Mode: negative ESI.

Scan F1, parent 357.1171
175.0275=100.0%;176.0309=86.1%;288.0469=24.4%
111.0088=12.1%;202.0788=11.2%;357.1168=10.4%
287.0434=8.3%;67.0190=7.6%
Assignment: Small ions: 111.0088 C5H3O3-, 67.0190 C4H3O-. Formula: undetermined. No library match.

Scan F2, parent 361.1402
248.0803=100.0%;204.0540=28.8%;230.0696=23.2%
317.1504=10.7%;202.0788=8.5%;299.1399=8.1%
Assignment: Losses from the precursor: CO2 to 317.1504. Formula candidates: C18H21N2O6-, score 0.84. Top candidate: [M-H]- of C18H22N2O6. Assuming C18H21N2O6-: assigned ions: 317.1504 C17H21N2O4-, 299.1399 C17H19N2O3-. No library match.

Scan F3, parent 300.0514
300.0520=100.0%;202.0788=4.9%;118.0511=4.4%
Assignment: Best ion formula, uncertain: C15H10NO6-. A better scan would help confirm this.

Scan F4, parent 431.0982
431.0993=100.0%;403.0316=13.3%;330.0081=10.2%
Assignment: Best ion formula, uncertain: C21H19O10-. A better scan would help confirm this.

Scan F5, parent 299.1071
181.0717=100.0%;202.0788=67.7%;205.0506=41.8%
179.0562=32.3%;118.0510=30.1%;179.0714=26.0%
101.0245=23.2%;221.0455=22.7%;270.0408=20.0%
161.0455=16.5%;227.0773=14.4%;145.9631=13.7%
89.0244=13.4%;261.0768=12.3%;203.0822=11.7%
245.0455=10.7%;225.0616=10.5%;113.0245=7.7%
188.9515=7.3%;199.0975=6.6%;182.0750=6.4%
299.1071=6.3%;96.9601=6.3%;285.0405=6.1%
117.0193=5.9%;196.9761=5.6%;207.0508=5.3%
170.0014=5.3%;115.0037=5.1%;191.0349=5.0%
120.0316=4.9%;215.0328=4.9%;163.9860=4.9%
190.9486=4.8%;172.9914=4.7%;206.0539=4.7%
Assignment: Small ions: 118.0510 C4H8NO3-, 117.0193 C4H5O4-, 115.0037 C4H3O4-, 113.0245 C5H5O3-, 101.0245 C4H5O3-, 89.0244 C3H5O3-. Formula: undetermined. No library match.

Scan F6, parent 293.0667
138.0323=100.0% <C7H6O3-•>;221.0820=81.5% <C12H13O4- (C2O3 lost)>;139.0401=56.0% <C7H7O3->
293.0668=29.3% <C14H13O7- precursor>
Assignment: Likely formula C14H14O7 ([M-H]-, ion C14H13O7-). (p = 0.84).

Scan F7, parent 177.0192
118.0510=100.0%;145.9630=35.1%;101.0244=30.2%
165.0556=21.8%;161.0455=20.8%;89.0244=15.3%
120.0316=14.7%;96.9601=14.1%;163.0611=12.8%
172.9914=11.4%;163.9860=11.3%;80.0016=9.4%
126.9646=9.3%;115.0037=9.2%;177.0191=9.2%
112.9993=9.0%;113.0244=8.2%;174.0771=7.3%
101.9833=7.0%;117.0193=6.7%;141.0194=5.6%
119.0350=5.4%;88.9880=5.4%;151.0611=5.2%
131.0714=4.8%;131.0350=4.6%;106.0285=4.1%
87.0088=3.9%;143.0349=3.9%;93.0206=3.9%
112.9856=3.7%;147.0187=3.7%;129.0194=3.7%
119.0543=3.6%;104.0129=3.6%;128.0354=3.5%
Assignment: Best ion formula, uncertain: C9H5O4-. Much of the strong signal is not assigned to this ion.

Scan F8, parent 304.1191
176.0354=100.0% <C9H6NO3->;235.0486=75.5% <C11H9NO5-•>;175.0275=7.6%
Assignment: Likely formula C16H19NO5 ([M-H]-, ion C16H18NO5-). (p = 0.79).

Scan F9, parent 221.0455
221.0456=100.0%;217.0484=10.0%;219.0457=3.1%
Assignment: Composition C11H9O5-; not identified further. A better scan would help confirm this.

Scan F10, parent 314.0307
314.0306=100.0% <C15H8NO7- precursor>;270.0408=11.1% <C14H8NO5- (CO2 lost)>;202.0788=5.6%
Assignment: Best ion formula, uncertain: C15H8NO7-. (p = 0.54).

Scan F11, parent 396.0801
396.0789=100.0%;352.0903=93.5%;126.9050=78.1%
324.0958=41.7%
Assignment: Best ion formula, uncertain: C21H15O8-. What was isolated is the M+1 isotope of that ion.

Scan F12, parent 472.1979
175.0276=100.0% <C9H5NO3-•>;472.1962=22.7% <C25H30NO8- precursor>;227.0925=20.3% <C11H15O5->
403.1268=12.8% <C20H21NO8-•>;107.0503=12.5% <C7H7O->
Assignment: Best ion formula, uncertain: C25H30NO8-. (p = 0.62).

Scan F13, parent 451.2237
382.1534=100.0% <C21H22N2O5-•>;175.0276=97.5% <C9H5NO3-•>;176.0353=66.7% <C9H6NO3->
451.2243=38.4% <C26H31N2O5- precursor>;365.1269=12.7% <C21H19NO5-•>;202.0788=9.1%
Assignment: Best ion formula, uncertain: C26H31N2O5-. (p = 0.53).

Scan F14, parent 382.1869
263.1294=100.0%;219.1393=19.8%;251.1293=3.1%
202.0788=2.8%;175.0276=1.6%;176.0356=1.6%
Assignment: Formula candidates: C19H28NO7-, score 0.90. Top candidate: [M-H]- of C19H29NO7. Assuming C19H28NO7-: peaks explained: 263.1294 C15H19O4-, 219.1393 C14H19O2-. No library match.

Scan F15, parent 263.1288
263.1292=100.0% <C15H19O4- precursor>;219.1392=59.1% <C14H19O2- (CO2 lost)>;202.0788=2.5%
125.0244=1.6%
Assignment: Likely formula C15H20O4 ([M-H]-, ion C15H19O4-). (p = 0.90).
Possible structures for C15H20O4 [M-H]- (probability): Gamma-CEHC, Cc1c(O)cc2c(c1C)OC(C)(CCC(=O)O)CC2 0.40; none of these 0.60

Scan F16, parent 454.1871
181.0718=100.0% <C6H13O6->;202.0788=58.5%;454.1871=30.2% <C25H28NO7- precursor>
382.1870=29.9%;101.0245=20.3% <C4H5O3->;118.0510=17.3% <C4H8NO3->
227.0772=15.6%;263.1288=11.7% <C15H19O4->;161.0455=11.7% <C6H9O5->
145.9630=10.9%;179.0561=10.5% <C6H11O6->;203.0821=9.7%
157.0870=7.2% <C8H13O3->;300.0878=6.7% <C16H14NO5->;354.1345=6.6% <C20H20NO5->
182.0750=6.5%;89.0244=6.4% <C3H5O3->;383.1906=6.0%
120.0316=4.4%;225.0616=4.2%;196.9762=4.0%
207.0510=3.9%;174.0772=3.9%;113.0245=3.9%
159.1026=3.8%;96.9602=3.4%;163.9862=3.2%
126.9646=3.0%;80.0016=3.0%;115.0037=2.8%
112.9993=2.6%;163.0612=2.6%;172.9914=2.5%
217.0660=2.5%;279.9958=2.3%;451.2236=2.2%
Assignment: Best ion formula, uncertain: C25H28NO7-. A better scan would help confirm this. (p = 0.78).
